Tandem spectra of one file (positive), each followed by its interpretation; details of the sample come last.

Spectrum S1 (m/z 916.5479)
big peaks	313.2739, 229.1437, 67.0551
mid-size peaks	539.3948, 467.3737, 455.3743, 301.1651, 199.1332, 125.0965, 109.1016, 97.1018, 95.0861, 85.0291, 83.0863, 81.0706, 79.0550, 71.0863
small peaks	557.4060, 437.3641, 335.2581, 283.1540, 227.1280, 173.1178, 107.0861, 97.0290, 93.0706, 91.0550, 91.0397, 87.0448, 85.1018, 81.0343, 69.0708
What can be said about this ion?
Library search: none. No formula scored well. Fragments with one fitting formula: 173.1178 C9H17O3+, 125.0965 C8H13O+, 109.1016 C8H13+, 107.0861 C8H11+, 97.1018 C7H13+, 97.0290 C5H5O2+, 95.0861 C7H11+, 93.0706 C7H9+, 85.1018 C6H13+, 85.0291 C4H5O2+, 83.0863 C6H11+, 81.0706 C6H9+, 79.0550 C6H7+. Energy setting: 27.5.

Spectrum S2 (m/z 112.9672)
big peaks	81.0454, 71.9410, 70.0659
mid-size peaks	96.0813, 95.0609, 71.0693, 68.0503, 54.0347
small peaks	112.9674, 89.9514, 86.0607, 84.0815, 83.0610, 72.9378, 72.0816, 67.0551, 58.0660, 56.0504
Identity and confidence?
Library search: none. No formula scored well. Energy setting: 27.5.

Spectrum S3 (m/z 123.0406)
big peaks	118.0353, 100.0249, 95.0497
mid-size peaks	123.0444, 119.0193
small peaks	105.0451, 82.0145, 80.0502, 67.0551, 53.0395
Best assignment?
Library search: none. No formula scored well. Energy setting: 27.5.

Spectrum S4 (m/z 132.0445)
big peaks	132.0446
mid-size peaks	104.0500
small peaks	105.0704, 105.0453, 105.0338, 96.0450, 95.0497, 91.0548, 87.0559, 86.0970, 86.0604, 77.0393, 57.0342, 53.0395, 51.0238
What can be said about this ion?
Ion formula C8H6NO+; adduct and structure open. Energy setting: 27.5.

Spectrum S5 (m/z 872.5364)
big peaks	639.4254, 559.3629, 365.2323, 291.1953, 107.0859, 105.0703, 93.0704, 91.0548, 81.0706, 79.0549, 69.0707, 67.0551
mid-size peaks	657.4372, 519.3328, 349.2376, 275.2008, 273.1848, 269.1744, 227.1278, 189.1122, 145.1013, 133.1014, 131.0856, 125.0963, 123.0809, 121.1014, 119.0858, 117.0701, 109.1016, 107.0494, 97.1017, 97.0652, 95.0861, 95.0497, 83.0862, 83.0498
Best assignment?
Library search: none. No formula scored well. Fragments with one fitting formula: 145.1013 C11H13+, 133.1014 C10H13+, 131.0856 C10H11+, 125.0963 C8H13O+, 123.0809 C8H11O+, 121.1014 C9H13+, 119.0858 C9H11+, 117.0701 C9H9+, 109.1016 C8H13+, 107.0859 C8H11+, 107.0494 C7H7O+, 105.0703 C8H9+, 97.1017 C7H13+, 97.0652 C6H9O+, 95.0861 C7H11+, 95.0497 C6H7O+, 93.0704 C7H9+, 91.0548 C7H7+, 83.0862 C6H11+, 83.0498 C5H7O+, 81.0706 C6H9+, 79.0549 C6H7+. Often a marker: 91.0548 (benzyl or tropylium); isomers are possible. Energy setting: 27.5.

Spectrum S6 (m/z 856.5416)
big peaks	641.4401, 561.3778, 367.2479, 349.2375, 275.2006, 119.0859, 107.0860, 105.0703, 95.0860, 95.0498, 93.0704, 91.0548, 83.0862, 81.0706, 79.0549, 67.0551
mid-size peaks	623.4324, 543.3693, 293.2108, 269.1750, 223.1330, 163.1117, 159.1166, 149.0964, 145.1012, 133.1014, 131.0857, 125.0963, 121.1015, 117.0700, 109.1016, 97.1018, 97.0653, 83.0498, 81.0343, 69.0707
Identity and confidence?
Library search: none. No formula scored well. Fragments with one fitting formula: 163.1117 C11H15O+, 149.0964 C10H13O+, 145.1012 C11H13+, 133.1014 C10H13+, 131.0857 C10H11+, 125.0963 C8H13O+, 121.1015 C9H13+, 119.0859 C9H11+, 117.0700 C9H9+, 109.1016 C8H13+, 107.0860 C8H11+, 105.0703 C8H9+, 97.1018 C7H13+, 97.0653 C6H9O+, 95.0860 C7H11+, 95.0498 C6H7O+, 93.0704 C7H9+, 91.0548 C7H7+, 83.0862 C6H11+, 83.0498 C5H7O+, 81.0706 C6H9+, 79.0549 C6H7+. Often a marker: 91.0548 (benzyl or tropylium); isomers are possible. Energy setting: 27.5.

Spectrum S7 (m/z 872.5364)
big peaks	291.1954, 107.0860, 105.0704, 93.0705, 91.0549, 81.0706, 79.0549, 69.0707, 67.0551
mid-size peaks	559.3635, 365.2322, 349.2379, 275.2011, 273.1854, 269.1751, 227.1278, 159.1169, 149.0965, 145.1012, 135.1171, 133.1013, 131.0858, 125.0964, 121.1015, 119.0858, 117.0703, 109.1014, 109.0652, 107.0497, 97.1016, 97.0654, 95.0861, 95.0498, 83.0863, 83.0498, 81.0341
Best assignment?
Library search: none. No formula scored well. Fragments with one fitting formula: 159.1169 C12H15+, 149.0965 C10H13O+, 145.1012 C11H13+, 135.1171 C10H15+, 133.1013 C10H13+, 131.0858 C10H11+, 125.0964 C8H13O+, 121.1015 C9H13+, 119.0858 C9H11+, 117.0703 C9H9+, 109.1014 C8H13+, 109.0652 C7H9O+, 107.0860 C8H11+, 107.0497 C7H7O+, 105.0704 C8H9+, 97.1016 C7H13+, 97.0654 C6H9O+, 95.0861 C7H11+, 95.0498 C6H7O+, 93.0705 C7H9+, 91.0549 C7H7+, 83.0863 C6H11+, 83.0498 C5H7O+, 81.0706 C6H9+, 81.0341 C5H5O+, 79.0549 C6H7+. Often a marker: 91.0549 (benzyl or tropylium); isomers are possible. Energy setting: 27.5.

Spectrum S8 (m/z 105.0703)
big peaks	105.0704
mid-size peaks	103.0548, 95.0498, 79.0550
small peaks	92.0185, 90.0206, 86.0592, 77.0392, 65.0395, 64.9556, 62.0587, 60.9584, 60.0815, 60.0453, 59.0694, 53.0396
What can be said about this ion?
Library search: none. No formula scored well. Fragments with one fitting formula: 103.0548 C8H7+, 77.0392 C6H5+. Energy setting: 27.5.

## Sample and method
Study organism: Macadamia ternifolia
Mass spectrometer: Q Exactive
Data set: Reference metabolome of Macadamia ternifolia, several tissues, redundant spectra removed
